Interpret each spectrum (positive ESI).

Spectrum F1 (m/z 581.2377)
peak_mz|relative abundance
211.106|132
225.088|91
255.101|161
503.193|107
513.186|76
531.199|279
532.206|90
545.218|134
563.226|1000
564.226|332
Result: Neutral losses: H2O to 563.226, 2 H2O to 545.218, C6H6 to 503.193. No formula scored well. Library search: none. RT = 27.1 min

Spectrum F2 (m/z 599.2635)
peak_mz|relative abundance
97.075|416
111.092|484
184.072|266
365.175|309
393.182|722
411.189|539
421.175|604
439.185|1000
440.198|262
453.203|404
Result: Neutral losses: C6H10O4 to 453.203. By mass alone: 111.092 C6H11N2+. No formula scored well. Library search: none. RT = 27.5 min

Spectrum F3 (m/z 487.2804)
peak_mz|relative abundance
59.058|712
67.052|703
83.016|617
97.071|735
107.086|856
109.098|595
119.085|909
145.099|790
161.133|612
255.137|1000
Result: Tentative composition C30H40NaO4+. This scan alone may not settle the call. RT = 27.6 min.
Peak formulas, by exact mass: m/z 255.137 C17H19O2+ | m/z 161.133 C12H17+ | m/z 119.085 C9H11+

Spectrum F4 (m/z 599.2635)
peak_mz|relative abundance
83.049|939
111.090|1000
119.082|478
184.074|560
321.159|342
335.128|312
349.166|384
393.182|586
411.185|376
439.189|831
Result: No formula scored well. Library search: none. RT = 27.5 min

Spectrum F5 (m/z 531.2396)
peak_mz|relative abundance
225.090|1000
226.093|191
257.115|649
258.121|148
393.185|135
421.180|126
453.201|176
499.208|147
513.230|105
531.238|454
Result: Neutral losses: H2O to 513.230. No formula scored well. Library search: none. RT = 28.3 min

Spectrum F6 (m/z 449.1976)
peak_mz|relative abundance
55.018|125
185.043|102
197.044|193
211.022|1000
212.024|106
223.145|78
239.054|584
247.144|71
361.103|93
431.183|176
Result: Candidate ion formulas, none certain: C18H34NaO11+, score 0.66; C19H30N4NaO7+, score 0.09. The first would be C18H34O11 as [M+Na]+. Under C18H34NaO11+: fragment formulas: 431.183 C18H32NaO10+, 239.054 C11H11O6+, 211.022 C9H7O6+, 197.044 C9H9O5+, 185.043 C8H9O5+, 55.018 C3H3O+. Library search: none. RT = 28.4 min

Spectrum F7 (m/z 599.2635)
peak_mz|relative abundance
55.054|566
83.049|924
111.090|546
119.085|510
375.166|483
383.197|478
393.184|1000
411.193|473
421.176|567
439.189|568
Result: By mass alone: 119.085 C9H11+, 83.049 C5H7O+, 55.054 C4H7+. No formula scored well. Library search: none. RT = 27.5 min

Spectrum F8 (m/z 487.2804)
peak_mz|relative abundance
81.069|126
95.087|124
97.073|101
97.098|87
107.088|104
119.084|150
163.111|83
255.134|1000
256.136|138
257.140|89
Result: By mass alone: 81.069 C6H9+. No formula scored well. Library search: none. RT = 28.1 min

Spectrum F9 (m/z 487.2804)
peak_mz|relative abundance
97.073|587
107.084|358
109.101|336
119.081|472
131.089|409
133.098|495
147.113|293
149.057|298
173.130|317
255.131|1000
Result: By mass alone: 109.101 C8H13+. No formula scored well. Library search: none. RT = 28.1 min

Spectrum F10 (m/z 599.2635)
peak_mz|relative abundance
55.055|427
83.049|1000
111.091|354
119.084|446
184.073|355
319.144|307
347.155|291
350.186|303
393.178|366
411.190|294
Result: No formula scored well. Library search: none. RT = 27.5 min

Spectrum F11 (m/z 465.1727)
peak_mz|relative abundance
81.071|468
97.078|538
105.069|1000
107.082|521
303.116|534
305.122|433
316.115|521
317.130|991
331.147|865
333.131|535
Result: Neutral losses: C5H8O4 to 333.131. By mass alone: 105.069 C8H9+, 81.071 C6H9+. No formula scored well. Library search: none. RT = 28.0 min

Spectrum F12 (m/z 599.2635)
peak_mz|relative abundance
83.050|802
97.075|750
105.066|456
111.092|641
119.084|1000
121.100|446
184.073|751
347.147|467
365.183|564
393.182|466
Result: By mass alone: 111.092 C6H11N2+. No formula scored well. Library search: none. RT = 27.5 min

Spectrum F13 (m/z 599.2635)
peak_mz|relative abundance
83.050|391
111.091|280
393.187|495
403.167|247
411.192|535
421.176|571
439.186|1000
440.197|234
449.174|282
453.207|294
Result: Neutral losses: C6H10O4 to 453.207. By mass alone: 111.091 C6H11N2+, 83.050 C5H7O+. No formula scored well. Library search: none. RT = 27.5 min

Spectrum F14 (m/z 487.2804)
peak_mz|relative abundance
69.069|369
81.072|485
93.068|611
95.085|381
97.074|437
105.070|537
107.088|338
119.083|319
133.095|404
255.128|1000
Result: By mass alone: 133.095 C5H13N2O2+, 105.070 C8H9+, 95.085 C7H11+, 69.069 C5H9+. No formula scored well. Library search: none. RT = 28.2 min

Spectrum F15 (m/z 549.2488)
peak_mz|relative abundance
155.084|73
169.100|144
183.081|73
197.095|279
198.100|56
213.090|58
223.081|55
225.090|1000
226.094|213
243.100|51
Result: By mass alone: 169.100 C13H13+, 155.084 C12H11+. No formula scored well. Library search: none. RT = 28.4 min

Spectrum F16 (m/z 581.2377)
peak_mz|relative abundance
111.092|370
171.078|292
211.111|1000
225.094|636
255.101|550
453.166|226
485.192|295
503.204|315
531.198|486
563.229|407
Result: Neutral losses: H2O to 563.229. By mass alone: 111.092 C6H11N2+. Candidate ion formulas, none certain: C33H33N4O6+, score 0.22. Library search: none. RT = 27.1 min

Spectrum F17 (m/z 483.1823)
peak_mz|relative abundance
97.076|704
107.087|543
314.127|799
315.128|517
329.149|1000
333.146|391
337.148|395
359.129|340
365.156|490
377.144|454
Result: By mass alone: 97.076 C5H9N2+. No formula scored well. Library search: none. RT = 28.0 min

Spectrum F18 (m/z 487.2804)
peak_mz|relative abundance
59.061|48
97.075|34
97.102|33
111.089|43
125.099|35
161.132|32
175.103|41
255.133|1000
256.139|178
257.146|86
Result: Tentative composition C30H40NaO4+. Class: Prenol lipids. RT = 27.5 min.
Peak formulas, by exact mass: m/z 255.133 C15H20NaO2+

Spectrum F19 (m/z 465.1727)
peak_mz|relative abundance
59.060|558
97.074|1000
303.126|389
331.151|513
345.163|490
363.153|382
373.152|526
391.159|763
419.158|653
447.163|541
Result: Neutral losses: H2O to 447.163. By mass alone: 59.060 C2H7N2+. Candidate ion formulas, none certain: C22H26N4NaO6+, score 0.11. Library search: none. RT = 28.0 min

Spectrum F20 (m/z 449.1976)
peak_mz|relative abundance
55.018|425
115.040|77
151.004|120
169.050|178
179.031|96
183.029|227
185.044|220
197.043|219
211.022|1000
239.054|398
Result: By mass alone: 55.018 C3H3O+. No formula scored well. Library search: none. RT = 28.3 min

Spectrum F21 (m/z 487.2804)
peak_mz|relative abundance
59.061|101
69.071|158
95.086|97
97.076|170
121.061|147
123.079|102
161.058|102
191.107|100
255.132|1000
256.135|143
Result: Tentative composition C30H40NaO4+. This scan alone may not settle the call. Much of the strong signal is not assigned to this ion. RT = 27.6 min

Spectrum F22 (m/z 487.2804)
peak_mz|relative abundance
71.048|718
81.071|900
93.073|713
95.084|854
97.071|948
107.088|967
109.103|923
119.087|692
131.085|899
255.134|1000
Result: Tentative composition C30H40NaO4+. This scan alone may not settle the call. Much of the strong signal is not assigned to this ion. RT = 27.6 min

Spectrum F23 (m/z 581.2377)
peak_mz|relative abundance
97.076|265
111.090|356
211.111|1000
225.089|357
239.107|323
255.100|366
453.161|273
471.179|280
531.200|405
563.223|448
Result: By mass alone: 97.076 C5H9N2+. No formula scored well. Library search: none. RT = 27.1 min

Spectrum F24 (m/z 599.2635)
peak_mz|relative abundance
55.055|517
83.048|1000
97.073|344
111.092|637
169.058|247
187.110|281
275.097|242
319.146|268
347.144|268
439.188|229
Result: By mass alone: 111.092 C6H11N2+. No formula scored well. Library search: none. RT = 27.7 min

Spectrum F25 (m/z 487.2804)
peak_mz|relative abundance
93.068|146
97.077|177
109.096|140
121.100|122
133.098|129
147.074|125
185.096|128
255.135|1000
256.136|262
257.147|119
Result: Tentative composition C30H40NaO4+. This scan alone may not settle the call. RT = 27.5 min.
Peak formulas, by exact mass: m/z 255.135 C15H20NaO2+ | m/z 185.096 C13H13O+ | m/z 121.100 C9H13+

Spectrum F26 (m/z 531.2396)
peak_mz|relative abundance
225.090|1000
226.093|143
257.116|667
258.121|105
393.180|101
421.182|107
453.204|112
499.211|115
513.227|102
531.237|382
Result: Neutral losses: H2O to 513.227, CH4O to 499.211. Candidate ion formulas, none certain: C20H39N2O14+, score 0.20. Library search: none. RT = 28.4 min

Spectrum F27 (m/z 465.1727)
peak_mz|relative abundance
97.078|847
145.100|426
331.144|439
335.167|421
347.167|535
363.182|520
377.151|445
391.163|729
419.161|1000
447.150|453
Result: By mass alone: 145.100 C11H13+. No formula scored well. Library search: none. RT = 27.9 min

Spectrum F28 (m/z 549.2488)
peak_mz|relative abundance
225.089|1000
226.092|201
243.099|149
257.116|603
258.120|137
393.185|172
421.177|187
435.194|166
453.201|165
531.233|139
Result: No formula scored well. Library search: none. RT = 28.3 min

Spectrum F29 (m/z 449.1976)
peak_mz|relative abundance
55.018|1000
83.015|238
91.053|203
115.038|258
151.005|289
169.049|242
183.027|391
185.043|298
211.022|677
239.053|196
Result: By mass alone: 115.038 C5H7O3+, 91.053 C7H7+, 55.018 C3H3O+. No formula scored well. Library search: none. RT = 28.3 min

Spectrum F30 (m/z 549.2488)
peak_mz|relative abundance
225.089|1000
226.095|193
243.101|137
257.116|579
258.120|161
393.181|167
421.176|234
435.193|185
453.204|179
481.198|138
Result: Candidate ion formulas, none certain: C20H41N2O15+, score 0.36. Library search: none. RT = 28.3 min

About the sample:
Source: Sarcandra hainanensis
MS platform: 6520B Q-TOF LC/MS
Material: plant extract
Study: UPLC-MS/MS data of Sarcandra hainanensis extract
